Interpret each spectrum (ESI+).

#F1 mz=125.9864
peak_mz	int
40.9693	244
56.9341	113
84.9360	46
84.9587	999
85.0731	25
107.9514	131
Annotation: Reads as inorganic or metal-containing ion. (p = 0.80). It comes off at 1.5 min.

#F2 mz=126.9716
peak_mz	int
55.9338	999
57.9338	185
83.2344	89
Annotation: Reads as inorganic or metal-containing ion. A better scan would help confirm this. (p = 0.70). It comes off at 1.6 min.

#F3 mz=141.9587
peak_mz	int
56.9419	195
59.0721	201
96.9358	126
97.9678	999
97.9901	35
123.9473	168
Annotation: Reads as inorganic or metal-containing ion. A better scan would help confirm this. (p = 0.72). It comes off at 2.3 min.

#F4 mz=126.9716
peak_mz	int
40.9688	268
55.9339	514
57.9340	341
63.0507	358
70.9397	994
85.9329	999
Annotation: Best ion formula, uncertain: C3H5Cl2O+. Much of the strong signal is not assigned to this ion. It comes off at 3.0 min.

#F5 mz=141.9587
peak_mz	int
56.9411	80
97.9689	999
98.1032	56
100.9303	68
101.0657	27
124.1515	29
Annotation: Reads as inorganic or metal-containing ion. (p = 0.80). It comes off at 3.1 min.

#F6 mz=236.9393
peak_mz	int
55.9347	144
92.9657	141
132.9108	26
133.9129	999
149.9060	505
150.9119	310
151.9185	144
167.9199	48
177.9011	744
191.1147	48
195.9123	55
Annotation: Reads as inorganic or metal-containing ion. (p = 0.80). It comes off at 3.2 min.

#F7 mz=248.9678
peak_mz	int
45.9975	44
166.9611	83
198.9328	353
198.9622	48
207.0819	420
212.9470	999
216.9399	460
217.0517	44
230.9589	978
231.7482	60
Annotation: Reads as inorganic or metal-containing ion. (p = 0.80). It comes off at 3.2 min.

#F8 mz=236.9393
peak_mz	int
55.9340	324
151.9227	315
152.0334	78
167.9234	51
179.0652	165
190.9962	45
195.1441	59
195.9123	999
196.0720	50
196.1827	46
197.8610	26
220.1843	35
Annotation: Reads as inorganic or metal-containing ion. A better scan would help confirm this. (p = 0.77). It comes off at 4.0 min.

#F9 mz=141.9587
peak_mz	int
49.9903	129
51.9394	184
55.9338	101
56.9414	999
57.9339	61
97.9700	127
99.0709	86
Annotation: Reads as inorganic or metal-containing ion. (p = 0.80). It comes off at 4.7 min.

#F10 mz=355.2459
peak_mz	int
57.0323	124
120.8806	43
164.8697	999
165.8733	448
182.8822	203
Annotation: Composition C18H36NaO5+; not identified further. This ion alone may not settle the call. Much of the strong signal is not assigned to this ion. It comes off at 5.8 min.

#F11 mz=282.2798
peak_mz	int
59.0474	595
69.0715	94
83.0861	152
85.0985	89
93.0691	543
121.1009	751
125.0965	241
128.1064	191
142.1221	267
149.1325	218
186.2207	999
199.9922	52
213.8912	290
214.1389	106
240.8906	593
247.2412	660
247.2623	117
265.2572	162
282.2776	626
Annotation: Best ion formula, uncertain: C18H36NO+. (p = 0.75). It comes off at 8.7 min.
Peak assignments: 83.0861 C6H11+ loss of C12H25NO; 93.0691 C7H9+ loss of C11H27NO; 121.1009 C9H13+ loss of C9H23NO; 125.0965 C8H13O+ loss of C10H23N; 128.1064 C7H14NO+ loss of C11H22; 142.1221 C8H16NO+ loss of C10H20; 149.1325 C11H17+ loss of C7H19NO; 186.2207 C12H28N+ loss of C6H8O; 247.2412 C18H31+ loss of H2O + NH3; 282.2776 C18H36NO+ precursor

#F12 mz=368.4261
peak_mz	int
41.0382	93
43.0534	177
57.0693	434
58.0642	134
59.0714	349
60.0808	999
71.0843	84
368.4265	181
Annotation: Likely docosyl(trimethyl)azanium, CCCCCCCCCCCCCCCCCCCCCC[N+](C)(C)C or a close isomer (C25H54N, [M]+). Likely class: Organonitrogen compounds. (p = 0.77). It comes off at 9.1 min.
Peak assignments: 41.0382 C3H5+; 43.0534 C3H7+; 57.0693 C4H9+; 58.0642 C3H8N+; 60.0808 C3H10N+; 71.0843 C5H11+; 368.4265 C25H54N+ precursor
Possible structures for C25H54N [M]+ (probability): docosyl(trimethyl)azanium, CCCCCCCCCCCCCCCCCCCCCC[N+](C)(C)C (77%); something else (23%)

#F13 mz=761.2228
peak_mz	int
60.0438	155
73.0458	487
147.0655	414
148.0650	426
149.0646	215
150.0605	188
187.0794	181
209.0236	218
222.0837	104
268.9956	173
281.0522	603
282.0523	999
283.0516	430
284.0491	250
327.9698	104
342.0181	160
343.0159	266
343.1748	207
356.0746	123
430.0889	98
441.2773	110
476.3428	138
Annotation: Unknown. It comes off at 10.9 min.

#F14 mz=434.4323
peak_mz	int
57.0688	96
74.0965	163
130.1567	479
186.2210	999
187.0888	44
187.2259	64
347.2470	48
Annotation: Not annotated. It comes off at 11.0 min.

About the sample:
MS platform: 6545 Q-TOF LC/MS
Run type: blank
Data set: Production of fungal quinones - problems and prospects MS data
